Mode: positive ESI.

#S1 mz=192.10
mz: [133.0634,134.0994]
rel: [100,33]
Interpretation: Likely inorganic or metal-containing ion. This scan alone may not settle the call. (p = 0.78). tR 19.0 min.

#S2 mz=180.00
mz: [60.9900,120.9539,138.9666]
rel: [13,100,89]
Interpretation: Likely inorganic or metal-containing ion. (p = 0.80). tR 19.2 min.

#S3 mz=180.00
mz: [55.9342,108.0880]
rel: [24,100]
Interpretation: Likely inorganic or metal-containing ion. This scan alone may not settle the call. (p = 0.78). tR 19.0 min.

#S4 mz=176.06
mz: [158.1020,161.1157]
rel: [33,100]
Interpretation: Likely inorganic or metal-containing ion. This scan alone may not settle the call. (p = 0.78). tR 19.0 min.

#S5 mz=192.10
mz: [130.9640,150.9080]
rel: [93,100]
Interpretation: Likely inorganic or metal-containing ion. This scan alone may not settle the call. (p = 0.78). tR 19.2 min.

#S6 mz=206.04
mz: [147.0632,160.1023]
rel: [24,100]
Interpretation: Likely siloxane background ion. (p = 0.95). tR 19.3 min.

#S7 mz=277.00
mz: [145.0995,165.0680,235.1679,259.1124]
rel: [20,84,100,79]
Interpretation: Likely inorganic or metal-containing ion. This scan alone may not settle the call. (p = 0.78). tR 19.1 min.

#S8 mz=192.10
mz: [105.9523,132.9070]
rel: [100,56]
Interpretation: Likely inorganic or metal-containing ion. This scan alone may not settle the call. (p = 0.78). tR 19.2 min.

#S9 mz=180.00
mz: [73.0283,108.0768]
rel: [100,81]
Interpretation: Likely inorganic or metal-containing ion. This scan alone may not settle the call. (p = 0.78). tR 19.0 min.

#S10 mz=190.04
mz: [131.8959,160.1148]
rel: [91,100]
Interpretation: Likely inorganic or metal-containing ion. This scan alone may not settle the call. (p = 0.78). tR 19.0 min.

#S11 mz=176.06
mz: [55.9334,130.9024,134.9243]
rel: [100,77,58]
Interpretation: Likely inorganic or metal-containing ion. This scan alone may not settle the call. (p = 0.78). tR 19.3 min.

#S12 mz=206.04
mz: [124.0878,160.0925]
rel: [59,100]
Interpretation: Likely inorganic or metal-containing ion. This scan alone may not settle the call. (p = 0.78). tR 19.0 min.

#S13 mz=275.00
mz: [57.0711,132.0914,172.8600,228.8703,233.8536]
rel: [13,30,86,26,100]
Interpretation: Likely inorganic or metal-containing ion. This scan alone may not settle the call. (p = 0.78). tR 19.1 min.

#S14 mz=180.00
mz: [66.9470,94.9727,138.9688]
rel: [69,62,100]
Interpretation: Likely inorganic or metal-containing ion. This scan alone may not settle the call. (p = 0.78). tR 19.1 min.

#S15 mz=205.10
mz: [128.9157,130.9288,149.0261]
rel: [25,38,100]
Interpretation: Likely inorganic or metal-containing ion. This scan alone may not settle the call. (p = 0.78). tR 19.2 min.

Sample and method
Organism: Mus musculus
Acquired on: ABI Sciex 5600 TripleTOF
Genotype: Ahr knockout (Ahr-/-)
Treatment: none (chow diet)
Material: serum
Sample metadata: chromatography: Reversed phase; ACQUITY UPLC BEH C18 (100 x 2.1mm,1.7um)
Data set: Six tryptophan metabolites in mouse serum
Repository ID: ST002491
